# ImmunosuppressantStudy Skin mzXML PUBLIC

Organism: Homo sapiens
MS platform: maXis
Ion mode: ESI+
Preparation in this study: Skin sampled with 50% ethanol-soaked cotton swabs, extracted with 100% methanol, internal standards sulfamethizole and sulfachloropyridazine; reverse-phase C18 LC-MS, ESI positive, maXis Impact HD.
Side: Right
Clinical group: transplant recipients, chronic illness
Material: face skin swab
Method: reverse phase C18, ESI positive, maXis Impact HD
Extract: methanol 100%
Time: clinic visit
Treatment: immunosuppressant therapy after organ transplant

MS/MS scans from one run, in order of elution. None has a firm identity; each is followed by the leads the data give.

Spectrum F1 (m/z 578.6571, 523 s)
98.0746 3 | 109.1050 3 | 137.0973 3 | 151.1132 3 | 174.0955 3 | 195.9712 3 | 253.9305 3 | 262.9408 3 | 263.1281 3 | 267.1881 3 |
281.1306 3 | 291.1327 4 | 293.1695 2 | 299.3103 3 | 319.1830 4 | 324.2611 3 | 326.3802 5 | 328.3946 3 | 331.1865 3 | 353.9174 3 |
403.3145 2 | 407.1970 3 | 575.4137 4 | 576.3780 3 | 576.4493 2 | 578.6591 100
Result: Ion formula probably C40H84N+. This scan alone may not settle the call.

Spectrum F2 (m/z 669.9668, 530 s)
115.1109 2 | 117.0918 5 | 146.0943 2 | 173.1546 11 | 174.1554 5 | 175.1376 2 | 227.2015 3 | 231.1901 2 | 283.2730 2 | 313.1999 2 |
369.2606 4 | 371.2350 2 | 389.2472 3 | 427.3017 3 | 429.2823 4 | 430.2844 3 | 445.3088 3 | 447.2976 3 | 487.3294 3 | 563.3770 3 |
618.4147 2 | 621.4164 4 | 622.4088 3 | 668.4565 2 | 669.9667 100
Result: Small ions: 173.1546 C10H21O2+, 117.0918 C6H13O2+.

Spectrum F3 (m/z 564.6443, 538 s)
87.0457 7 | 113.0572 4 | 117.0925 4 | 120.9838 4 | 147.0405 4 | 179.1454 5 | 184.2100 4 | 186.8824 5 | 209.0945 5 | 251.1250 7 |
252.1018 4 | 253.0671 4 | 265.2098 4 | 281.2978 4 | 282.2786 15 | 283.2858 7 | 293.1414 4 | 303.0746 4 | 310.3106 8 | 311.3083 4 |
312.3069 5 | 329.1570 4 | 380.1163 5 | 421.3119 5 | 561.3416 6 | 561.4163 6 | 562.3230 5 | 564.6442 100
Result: Ion formula probably C39H82N+.

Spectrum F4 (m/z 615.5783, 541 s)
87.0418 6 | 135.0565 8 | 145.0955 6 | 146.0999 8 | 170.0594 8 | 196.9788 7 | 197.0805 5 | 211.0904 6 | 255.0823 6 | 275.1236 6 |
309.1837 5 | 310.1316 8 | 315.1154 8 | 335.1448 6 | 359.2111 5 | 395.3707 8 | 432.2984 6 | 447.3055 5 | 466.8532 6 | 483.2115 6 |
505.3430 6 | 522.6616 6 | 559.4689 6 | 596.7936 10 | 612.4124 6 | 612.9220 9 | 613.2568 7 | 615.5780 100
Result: Ion formula probably C38H76N2NaO2+. Another ion of the same compound would help confirm this.

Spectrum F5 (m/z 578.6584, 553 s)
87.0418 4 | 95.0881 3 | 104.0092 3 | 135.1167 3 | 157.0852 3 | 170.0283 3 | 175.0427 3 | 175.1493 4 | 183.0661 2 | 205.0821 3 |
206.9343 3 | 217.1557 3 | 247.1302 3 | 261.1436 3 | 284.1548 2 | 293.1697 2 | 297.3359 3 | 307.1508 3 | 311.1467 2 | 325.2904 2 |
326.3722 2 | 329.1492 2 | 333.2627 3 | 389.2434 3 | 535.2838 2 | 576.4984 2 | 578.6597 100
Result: Ion formula probably C40H84N+. This scan alone may not settle the call.

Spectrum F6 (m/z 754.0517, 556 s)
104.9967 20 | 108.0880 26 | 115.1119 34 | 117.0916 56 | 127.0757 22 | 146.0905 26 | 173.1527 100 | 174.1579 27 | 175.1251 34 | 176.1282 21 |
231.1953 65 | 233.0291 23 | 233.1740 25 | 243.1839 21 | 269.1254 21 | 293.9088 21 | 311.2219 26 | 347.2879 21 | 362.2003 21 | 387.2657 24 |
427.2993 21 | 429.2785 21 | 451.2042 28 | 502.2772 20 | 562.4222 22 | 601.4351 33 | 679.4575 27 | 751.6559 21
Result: Small ions: 127.0757 C7H11O2+, 117.0916 C6H13O2+.

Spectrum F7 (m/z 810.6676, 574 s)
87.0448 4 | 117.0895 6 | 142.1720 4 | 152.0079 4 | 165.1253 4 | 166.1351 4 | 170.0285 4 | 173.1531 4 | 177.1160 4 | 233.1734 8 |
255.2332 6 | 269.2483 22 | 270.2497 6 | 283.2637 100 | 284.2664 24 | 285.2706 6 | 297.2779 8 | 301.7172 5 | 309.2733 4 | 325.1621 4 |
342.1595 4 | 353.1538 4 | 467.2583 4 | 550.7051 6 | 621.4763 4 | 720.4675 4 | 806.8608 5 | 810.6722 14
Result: Ion C44H92NO11+, likely [M+NH4]+ of C44H88O11; structure open. This scan alone may not settle the call. Estimated probability 0.77.
Structure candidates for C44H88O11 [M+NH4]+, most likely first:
0.10 CCCCCCCCCCCCCC(=O)OCCOCCOCCOCCOCCOCCOCCOCCOCCOCCCCCCCCCCCC (in silico)
0.05 CCCCCCCCCCCCCCOCCOCCOCCOCCOCCOCCOCCOCCOCCOC(=O)CCCCCCCCCCC (in silico)
0.85 not listed
Annotated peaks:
810.6722 = C44H92NO11+ precursor
297.2779 = C19H37O2+
283.2637 = C18H35O2+
269.2483 = C17H33O2+
255.2332 = C16H31O2+
233.1734 = C12H25O4+
173.1531 = C10H21O2+
87.0448 = C4H7O2+

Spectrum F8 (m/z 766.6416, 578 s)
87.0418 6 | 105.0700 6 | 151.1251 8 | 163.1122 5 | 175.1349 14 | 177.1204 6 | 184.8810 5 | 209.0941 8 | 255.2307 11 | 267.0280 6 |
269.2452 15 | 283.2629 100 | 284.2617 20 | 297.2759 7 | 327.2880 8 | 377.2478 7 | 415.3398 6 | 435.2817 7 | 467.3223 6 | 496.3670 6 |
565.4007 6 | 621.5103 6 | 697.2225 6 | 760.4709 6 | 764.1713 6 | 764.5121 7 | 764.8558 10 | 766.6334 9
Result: Small ions: 163.1122 C11H15O+, 105.0700 C8H9+.

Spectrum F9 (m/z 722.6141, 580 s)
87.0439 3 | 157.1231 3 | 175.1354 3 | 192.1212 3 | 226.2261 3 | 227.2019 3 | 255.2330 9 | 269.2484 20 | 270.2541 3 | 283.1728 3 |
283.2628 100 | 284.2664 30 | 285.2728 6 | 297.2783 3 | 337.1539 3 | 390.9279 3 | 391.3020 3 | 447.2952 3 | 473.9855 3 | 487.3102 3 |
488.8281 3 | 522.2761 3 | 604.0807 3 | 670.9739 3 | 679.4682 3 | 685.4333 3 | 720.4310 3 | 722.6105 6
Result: Candidate ion formulas, none certain: C40H84NO9+ (58% of fragment height).

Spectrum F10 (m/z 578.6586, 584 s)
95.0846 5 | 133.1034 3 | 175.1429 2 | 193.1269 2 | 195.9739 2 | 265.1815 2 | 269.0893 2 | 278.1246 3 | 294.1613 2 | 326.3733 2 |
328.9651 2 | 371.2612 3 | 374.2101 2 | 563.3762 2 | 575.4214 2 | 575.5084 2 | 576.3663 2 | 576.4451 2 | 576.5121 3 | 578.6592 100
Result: Ion formula probably C40H84N+.

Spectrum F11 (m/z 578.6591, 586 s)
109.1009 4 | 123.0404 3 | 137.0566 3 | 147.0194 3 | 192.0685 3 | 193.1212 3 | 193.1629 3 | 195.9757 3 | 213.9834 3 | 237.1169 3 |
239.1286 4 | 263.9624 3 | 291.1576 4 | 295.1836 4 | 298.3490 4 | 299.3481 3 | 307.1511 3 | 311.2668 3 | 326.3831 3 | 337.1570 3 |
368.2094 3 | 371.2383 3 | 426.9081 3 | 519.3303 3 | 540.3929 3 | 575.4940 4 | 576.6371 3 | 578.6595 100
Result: Ion formula probably C40H84N+.

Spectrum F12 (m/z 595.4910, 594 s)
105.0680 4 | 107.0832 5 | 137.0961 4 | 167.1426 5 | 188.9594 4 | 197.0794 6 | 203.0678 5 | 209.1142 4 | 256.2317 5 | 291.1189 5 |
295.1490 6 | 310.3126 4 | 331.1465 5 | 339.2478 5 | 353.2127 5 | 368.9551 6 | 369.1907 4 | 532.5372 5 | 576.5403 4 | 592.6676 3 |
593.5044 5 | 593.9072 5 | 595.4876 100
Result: Ion formula probably C34H68NaO6+. Another ion of the same compound would help confirm this.
